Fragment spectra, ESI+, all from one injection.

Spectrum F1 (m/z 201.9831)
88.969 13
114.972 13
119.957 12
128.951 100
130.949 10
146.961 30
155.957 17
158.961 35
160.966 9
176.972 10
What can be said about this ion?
Likely inorganic or metal-containing ion. Retention time: 10.7 min.

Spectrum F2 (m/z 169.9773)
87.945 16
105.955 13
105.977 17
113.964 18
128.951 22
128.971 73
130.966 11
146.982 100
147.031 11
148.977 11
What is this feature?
Likely inorganic or metal-containing ion. Retention time: 10.8 min.

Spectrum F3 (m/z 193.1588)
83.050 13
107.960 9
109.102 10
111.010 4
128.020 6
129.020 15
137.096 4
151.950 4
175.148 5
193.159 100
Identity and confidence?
The ion is C13H21O+. Retention time: 11.2 min.

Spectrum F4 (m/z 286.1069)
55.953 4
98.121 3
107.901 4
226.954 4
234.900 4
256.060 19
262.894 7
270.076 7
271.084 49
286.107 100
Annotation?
[M+H]+ of C16H15NO4; a weak lead is Arborinine, COc1cc2c(c(O)c1OC)c(=O)c1ccccc1n2C or something close to it. This scan alone may not settle the call. Retention time: 11.3 min.
Peaks:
- 286.107 C16H16NO4+ precursor
- 271.084 C15H13NO4+•
- 270.076 C15H12NO4+ (CH4 lost)
Ranked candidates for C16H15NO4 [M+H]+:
- 11% Arborinine, COc1cc2c(c(O)c1OC)c(=O)c1ccccc1n2C
- 3% 1,4,8-trimethoxy-10H-acridin-9-one, COc1ccc(OC)c2c(=O)c3c(OC)cccc3[nH]c12
- 86% none of these

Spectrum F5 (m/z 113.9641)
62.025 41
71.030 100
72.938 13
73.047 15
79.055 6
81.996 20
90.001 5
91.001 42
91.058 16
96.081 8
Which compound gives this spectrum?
Unassigned. Retention time: 11.3 min.

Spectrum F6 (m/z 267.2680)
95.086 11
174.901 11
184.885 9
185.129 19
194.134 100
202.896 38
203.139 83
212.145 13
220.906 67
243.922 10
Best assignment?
Best ion formula, uncertain: C18H35O+. This spectrum alone may not be enough to confirm it. Much of the strong signal is not assigned to this ion. Retention time: 11.4 min.

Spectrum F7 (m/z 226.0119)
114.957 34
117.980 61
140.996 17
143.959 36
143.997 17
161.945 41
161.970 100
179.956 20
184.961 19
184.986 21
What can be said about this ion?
Likely inorganic or metal-containing ion. Retention time: 11.5 min.

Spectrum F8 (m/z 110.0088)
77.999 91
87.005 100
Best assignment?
Reads as magnesium adduct ion (MgC3H4NO2+). Retention time: 11.5 min.

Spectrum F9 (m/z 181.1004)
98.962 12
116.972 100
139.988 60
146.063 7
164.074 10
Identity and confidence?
Best ion formula, uncertain: C6H17N2O2S+. This spectrum alone may not be enough to confirm it. Much of the strong signal is not assigned to this ion. Retention time: 11.7 min.

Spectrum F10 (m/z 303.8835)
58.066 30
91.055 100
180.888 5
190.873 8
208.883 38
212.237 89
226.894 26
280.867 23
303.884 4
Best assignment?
Fragments with one fitting formula: 91.055 C7H7+, 58.066 C3H8N+. Commonly read as 91.055 (benzyl or tropylium), though other structures fit. Retention time: 11.7 min.

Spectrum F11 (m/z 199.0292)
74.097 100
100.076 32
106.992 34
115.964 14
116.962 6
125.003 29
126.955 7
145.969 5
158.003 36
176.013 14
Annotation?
Not annotated. Retention time: 11.7 min.

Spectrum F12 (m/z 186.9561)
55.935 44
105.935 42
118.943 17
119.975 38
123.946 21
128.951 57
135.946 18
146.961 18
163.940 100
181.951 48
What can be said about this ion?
Likely inorganic or metal-containing ion. Retention time: 11.8 min.

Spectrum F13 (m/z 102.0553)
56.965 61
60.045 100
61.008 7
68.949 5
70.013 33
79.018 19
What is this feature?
The ion is C4H8NO2+. Much of the strong signal is not assigned to this ion. Retention time: 11.9 min.

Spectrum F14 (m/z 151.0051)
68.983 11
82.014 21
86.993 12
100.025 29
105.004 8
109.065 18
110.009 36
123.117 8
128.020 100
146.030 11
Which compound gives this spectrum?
No confident match or formula. Retention time: 11.9 min.

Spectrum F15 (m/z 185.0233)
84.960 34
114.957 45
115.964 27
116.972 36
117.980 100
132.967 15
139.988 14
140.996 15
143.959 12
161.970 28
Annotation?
Likely inorganic or metal-containing ion. Retention time: 11.9 min.

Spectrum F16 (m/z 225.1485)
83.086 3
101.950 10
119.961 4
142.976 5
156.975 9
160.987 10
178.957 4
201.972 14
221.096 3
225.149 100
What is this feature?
Best ion formula, uncertain: C13H21O3+. This ion alone may not settle the call. Retention time: 11.9 min.

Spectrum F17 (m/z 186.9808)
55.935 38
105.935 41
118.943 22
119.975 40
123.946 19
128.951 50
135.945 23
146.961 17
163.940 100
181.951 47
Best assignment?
Likely inorganic or metal-containing ion. Retention time: 12.0 min.

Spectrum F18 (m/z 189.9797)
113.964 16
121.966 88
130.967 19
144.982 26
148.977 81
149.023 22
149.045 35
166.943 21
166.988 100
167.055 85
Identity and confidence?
Likely inorganic or metal-containing ion. Retention time: 12.0 min.

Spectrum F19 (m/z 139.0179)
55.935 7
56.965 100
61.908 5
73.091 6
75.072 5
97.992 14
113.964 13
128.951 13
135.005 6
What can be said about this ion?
Likely inorganic or metal-containing ion. Retention time: 12.1 min.

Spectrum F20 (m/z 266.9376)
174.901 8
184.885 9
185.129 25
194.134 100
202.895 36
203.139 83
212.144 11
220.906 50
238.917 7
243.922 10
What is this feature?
Likely inorganic or metal-containing ion. This scan alone may not settle the call. Retention time: 12.1 min.

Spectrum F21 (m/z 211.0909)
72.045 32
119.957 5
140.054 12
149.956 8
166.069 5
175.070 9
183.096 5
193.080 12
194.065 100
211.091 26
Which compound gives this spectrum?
Losses from the precursor: NH3 to 194.065, H2O to 193.080. Fragments with one fitting formula: 72.045 C3H6NO+. Retention time: 12.1 min.

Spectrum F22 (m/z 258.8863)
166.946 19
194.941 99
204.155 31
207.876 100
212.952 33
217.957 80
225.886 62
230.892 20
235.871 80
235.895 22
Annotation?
Likely inorganic or metal-containing ion. Retention time: 12.2 min.

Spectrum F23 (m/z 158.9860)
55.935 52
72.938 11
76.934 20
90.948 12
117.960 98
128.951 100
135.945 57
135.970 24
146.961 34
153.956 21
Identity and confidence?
Likely inorganic or metal-containing ion. Retention time: 12.2 min.

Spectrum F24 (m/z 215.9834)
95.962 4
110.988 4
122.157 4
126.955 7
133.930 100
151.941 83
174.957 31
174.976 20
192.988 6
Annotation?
Likely inorganic or metal-containing ion. Retention time: 12.3 min.

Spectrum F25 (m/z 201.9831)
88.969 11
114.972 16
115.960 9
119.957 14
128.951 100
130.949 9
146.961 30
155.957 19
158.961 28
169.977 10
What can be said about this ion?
Likely inorganic or metal-containing ion. Retention time: 12.4 min.

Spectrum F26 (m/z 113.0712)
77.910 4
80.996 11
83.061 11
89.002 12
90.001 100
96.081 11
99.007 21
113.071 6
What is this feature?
Best ion formula, uncertain: C5H9N2O+. This spectrum alone may not be enough to confirm it. Much of the strong signal is not assigned to this ion. Retention time: 12.4 min.

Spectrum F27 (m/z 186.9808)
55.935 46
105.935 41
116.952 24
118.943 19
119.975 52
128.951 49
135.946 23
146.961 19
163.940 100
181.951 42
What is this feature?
Likely inorganic or metal-containing ion. Retention time: 12.5 min.

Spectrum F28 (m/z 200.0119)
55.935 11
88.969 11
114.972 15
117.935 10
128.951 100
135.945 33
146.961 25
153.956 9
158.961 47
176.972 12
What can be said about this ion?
Likely inorganic or metal-containing ion. Retention time: 12.5 min.

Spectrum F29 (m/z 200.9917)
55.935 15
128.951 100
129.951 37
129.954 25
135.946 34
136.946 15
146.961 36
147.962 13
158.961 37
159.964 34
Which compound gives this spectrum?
Likely inorganic or metal-containing ion. Retention time: 12.5 min.

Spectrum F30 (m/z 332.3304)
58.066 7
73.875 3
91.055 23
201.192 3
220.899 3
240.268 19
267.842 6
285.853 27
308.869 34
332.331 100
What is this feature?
The ion is C23H42N+. Retention time: 12.7 min.

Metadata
Mass spectrometer: Q Exactive
Run type: blank
Method: C18 reversed phase UPLC, positive mode, Q Exactive
Dataset: Massive Cotton pos gutcontent faeces
